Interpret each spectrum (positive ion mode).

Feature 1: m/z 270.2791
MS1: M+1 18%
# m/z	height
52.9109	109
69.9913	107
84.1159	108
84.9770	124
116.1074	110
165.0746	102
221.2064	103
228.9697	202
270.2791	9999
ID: Best ion formula, uncertain: C17H36NO+. This scan alone may not settle the call. tR 5.2 min. CE 23.

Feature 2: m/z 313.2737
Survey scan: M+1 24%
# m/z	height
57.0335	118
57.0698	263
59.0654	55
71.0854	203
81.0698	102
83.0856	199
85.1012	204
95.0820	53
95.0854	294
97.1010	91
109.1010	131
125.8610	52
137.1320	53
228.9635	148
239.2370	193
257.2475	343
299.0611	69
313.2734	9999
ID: Likely the lipid MG 16:0 (C19H38O4, [M+H-H2O]+). Confidence 0.85. tR 5.3 min. CE 23.
Peaks:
  57.0335 C3H5O+
  57.0698 C4H9+
  71.0854 C5H11+
  81.0698 C6H9+
  83.0856 C6H11+
  85.1012 C6H13+
  95.0854 C7H11+
  97.1010 C7H13+
  109.1010 C8H13+
  137.1320 C10H17+ (loss of C9H20O3)
  239.2370 C16H31O+ (loss of C3H6O2)
  257.2475 C16H33O2+ (loss of C3H4O)
  313.2734 C19H37O3+ (precursor)

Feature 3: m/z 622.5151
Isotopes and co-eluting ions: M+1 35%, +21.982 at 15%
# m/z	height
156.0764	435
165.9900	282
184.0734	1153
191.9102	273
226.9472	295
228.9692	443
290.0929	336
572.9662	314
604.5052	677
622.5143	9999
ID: Losses from the precursor: H2O to 604.5052. Tentative formulas, best first: C34H73NO6P+, score 0.39. tR 5.4 min. CE 23.

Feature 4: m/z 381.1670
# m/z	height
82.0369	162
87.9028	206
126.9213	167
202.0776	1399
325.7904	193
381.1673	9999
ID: Tentative formulas, best first: C16H30O8P+, score 0.14. The spectrum may be mixed. tR 5.4 min. CE 23.

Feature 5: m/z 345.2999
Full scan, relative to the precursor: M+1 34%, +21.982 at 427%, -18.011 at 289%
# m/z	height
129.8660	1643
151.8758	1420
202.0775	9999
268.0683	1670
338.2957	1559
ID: Best ion formula, uncertain: C20H41O4+. This ion alone may not settle the call. Much of the strong signal is not assigned to this ion. tR 5.4 min. CE 23.

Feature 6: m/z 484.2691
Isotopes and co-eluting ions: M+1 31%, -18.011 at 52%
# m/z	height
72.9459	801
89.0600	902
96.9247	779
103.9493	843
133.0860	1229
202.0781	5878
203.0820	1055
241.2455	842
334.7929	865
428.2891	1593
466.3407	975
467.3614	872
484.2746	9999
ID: No annotation. tR 5.4 min. CE 23.

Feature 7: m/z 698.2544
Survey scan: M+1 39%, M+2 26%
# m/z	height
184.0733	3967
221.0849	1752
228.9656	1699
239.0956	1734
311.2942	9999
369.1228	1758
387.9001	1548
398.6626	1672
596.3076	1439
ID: Unknown. tR 5.5 min. CE 23.

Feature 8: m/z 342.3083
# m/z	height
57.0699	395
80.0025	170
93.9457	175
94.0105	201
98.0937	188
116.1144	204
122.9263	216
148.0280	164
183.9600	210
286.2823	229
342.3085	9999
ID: Best ion formula, uncertain: C21H41O3+. The selected precursor is its M+1 isotope peak. tR 5.6 min. CE 23.

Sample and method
Organism or sample type: Homo sapiens
MS platform: Thermo Orbitrap Exploris 240
Study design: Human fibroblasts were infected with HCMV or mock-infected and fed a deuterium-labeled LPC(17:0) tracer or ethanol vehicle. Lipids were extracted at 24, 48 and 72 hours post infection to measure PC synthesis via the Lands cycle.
Sample: time: 24 hours post infection; strain: HFF-hTERT fibroblasts; treatment: HCMV infection (TB40/E-GFP); material: cultured fibroblast cells
Study: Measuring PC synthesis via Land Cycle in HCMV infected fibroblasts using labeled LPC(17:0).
